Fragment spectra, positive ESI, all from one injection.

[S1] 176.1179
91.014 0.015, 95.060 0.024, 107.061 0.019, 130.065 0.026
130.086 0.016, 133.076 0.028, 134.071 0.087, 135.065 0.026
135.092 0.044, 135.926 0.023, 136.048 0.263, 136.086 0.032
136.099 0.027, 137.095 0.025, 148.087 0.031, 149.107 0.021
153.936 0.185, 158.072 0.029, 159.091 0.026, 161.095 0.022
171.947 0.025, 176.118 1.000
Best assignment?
Precursor loses C2H4 to 148.087, C3H6 to 134.071. Tentative composition C10H14N3+. RT = 9.2 min

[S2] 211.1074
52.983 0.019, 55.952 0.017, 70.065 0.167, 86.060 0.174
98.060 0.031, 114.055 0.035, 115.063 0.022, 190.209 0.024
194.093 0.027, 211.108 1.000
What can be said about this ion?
Tentatively Cyclic-Pro-hyp, O=C1C2CC(O)CN2C(=O)C2CCCN12 or a related isomer (C10H14N2O3, [M+H]+). Class: Carboxylic acids and derivatives. Estimated probability 0.59. RT = 9.2 min.
Structure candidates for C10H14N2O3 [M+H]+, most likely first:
- Cyclic-Pro-hyp, O=C1C2CC(O)CN2C(=O)C2CCCN12 0.59
- something else 0.41

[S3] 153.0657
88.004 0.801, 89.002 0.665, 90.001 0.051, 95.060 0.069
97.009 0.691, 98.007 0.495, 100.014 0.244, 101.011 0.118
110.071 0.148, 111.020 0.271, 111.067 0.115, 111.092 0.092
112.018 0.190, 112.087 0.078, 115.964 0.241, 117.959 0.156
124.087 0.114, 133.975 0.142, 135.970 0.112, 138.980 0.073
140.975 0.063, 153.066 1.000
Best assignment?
Tentative composition C7H9N2O2+. RT = 9.2 min

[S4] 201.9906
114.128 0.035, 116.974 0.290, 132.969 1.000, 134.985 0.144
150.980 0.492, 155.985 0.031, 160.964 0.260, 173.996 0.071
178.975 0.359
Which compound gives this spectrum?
Reads as inorganic or metal-containing ion. Estimated probability 0.80. RT = 9.2 min

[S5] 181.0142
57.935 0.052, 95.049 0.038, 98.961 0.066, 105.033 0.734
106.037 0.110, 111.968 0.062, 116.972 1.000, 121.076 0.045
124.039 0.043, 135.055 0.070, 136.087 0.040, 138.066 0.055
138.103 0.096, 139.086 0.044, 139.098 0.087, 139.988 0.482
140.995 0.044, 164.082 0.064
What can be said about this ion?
Reads as inorganic or metal-containing ion. Estimated probability 0.80. RT = 9.2 min

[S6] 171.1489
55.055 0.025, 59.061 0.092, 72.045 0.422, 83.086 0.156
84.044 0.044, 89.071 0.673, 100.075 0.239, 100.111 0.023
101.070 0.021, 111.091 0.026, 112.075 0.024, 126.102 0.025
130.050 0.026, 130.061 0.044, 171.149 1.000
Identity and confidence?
Main product ions: 100.075 C5H10NO+, 89.071 C3H9N2O+, 72.045 C3H6NO+. Tentatively 3-Cyclohexyl-1,1-dimethylurea, CN(C)C(=O)NC1CCCCC1 or a related isomer (C9H18N2O, [M+H]+). Estimated probability 0.57. RT = 9.3 min.
Structure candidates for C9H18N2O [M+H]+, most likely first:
- 3-Cyclohexyl-1,1-dimethylurea, CN(C)C(=O)NC1CCCCC1 0.45
- something else 0.55

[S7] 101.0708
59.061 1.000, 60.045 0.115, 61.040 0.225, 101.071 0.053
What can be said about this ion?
Precursor loses C2H2O to 59.061. Fragments: 60.045 C2H6NO+, 59.061 C2H7N2+. Ion C4H9N2O+, likely [M+H]+ of C4H8N2O; structure open. Estimated probability 0.90. RT = 9.3 min

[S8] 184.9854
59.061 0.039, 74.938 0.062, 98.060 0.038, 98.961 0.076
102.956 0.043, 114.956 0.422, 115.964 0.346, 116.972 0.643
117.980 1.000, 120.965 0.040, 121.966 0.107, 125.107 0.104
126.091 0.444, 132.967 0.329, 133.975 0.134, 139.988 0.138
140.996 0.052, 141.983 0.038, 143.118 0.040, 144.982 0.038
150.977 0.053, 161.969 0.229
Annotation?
Reads as inorganic or metal-containing ion. Estimated probability 0.80. RT = 9.3 min

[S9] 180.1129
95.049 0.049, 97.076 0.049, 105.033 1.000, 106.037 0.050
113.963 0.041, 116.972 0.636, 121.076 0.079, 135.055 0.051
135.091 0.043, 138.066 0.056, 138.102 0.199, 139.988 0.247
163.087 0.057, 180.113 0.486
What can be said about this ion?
Precursor loses C2H2O to 138.102. Ion C9H14N3O+, likely [M+H]+ of C9H13N3O; structure open. Estimated probability 0.82. RT = 9.3 min

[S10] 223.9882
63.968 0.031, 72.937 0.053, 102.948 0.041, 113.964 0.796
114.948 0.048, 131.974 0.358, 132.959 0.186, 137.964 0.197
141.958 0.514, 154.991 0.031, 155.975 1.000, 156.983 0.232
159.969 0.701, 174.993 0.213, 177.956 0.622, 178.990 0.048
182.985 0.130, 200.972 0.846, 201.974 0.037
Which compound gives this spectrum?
Reads as inorganic or metal-containing ion. Estimated probability 0.80. RT = 9.3 min

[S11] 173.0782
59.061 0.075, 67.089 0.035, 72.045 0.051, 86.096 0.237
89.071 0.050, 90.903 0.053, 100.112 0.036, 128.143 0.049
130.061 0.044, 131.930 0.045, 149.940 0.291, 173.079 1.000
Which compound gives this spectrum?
No annotation. RT = 9.3 min

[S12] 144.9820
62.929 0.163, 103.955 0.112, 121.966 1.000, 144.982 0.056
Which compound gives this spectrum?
Reads as inorganic or metal-containing ion. Estimated probability 0.80. RT = 9.3 min

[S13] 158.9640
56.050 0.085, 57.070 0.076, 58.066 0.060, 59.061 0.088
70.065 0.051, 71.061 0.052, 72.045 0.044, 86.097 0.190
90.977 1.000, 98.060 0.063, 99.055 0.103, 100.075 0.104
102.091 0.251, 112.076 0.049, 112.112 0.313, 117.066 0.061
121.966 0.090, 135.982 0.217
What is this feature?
Reads as inorganic or metal-containing ion. A better scan would help confirm this. Estimated probability 0.78. RT = 9.4 min

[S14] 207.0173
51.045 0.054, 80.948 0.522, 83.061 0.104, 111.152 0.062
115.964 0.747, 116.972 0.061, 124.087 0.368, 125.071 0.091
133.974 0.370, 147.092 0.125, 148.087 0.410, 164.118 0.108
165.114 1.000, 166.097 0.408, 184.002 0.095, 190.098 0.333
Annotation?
Small ions: 83.061 C4H7N2+. RT = 9.4 min

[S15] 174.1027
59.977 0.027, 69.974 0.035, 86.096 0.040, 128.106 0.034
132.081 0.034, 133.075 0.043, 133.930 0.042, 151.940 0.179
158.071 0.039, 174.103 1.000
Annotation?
Small ions: 158.071 C9H8N3+, 132.081 C9H10N+, 86.096 C5H12N+. Commonly read as 86.096 (leucine or isoleucine immonium), though other structures fit. RT = 9.4 min

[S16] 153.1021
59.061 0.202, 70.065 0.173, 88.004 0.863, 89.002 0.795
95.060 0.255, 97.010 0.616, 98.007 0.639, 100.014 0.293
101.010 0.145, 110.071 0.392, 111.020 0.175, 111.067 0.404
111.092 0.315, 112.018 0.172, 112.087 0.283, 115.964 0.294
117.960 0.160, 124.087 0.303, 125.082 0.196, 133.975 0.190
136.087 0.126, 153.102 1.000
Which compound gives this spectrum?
Precursor loses C2H2O to 111.092. Small ions: 124.087 C6H10N3+, 112.087 C5H10N3+, 111.092 C6H11N2+, 111.067 C4H7N4+, 110.071 C5H8N3+. Commonly read as 110.071 (histidine immonium), though other structures fit. RT = 9.4 min

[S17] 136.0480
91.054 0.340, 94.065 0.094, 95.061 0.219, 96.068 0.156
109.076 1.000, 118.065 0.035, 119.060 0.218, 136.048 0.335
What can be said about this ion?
Unknown. RT = 9.5 min

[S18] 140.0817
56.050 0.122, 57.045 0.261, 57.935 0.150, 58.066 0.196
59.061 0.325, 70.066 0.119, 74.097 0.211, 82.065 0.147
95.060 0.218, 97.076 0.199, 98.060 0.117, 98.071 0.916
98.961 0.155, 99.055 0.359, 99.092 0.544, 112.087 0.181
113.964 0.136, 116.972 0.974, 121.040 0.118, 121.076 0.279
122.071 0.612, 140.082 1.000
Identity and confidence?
Precursor loses H2O to 122.071, C2H2O to 98.071, HNCO to 97.076, CH3NO to 95.060. Small ions: 122.071 C6H8N3+, 99.055 C4H7N2O+, 98.071 C4H8N3+, 59.061 C2H7N2+, 57.045 C2H5N2+. RT = 9.5 min

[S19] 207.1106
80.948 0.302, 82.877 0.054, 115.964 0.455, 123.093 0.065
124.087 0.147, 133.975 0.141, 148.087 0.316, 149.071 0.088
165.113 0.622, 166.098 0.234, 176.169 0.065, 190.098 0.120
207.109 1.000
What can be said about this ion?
Small ions: 166.098 C8H12N3O+, 165.113 C8H13N4+, 148.087 C8H10N3+. RT = 9.5 min

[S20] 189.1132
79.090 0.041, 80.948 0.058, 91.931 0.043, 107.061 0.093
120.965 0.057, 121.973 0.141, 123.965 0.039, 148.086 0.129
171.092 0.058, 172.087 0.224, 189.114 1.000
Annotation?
Precursor loses NH3 to 172.087. Tentative composition C10H13N4+. A better scan would help confirm this. Estimated probability 0.89. RT = 9.6 min

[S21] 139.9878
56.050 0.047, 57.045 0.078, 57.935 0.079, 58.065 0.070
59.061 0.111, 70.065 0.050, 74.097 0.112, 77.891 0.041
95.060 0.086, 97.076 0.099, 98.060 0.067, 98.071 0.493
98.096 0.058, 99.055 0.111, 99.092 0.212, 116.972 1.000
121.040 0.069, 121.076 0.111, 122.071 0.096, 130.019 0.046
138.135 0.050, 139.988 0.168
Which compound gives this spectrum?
Likely nickel adduct ion: NiC4H6N2+. Estimated probability 0.60. RT = 9.6 min

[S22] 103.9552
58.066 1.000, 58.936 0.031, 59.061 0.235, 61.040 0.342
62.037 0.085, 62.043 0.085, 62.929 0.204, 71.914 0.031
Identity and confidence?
Not annotated. RT = 9.6 min

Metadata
Organism or sample type: Homo sapiens
MS platform: Q Exactive
Preparation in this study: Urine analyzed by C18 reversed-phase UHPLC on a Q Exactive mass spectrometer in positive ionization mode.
Clinical group: healthy
Material: urine
Method: C18 RP-UHPLC positive mode, Q Exactive
Title: SEED Grants - - Urine
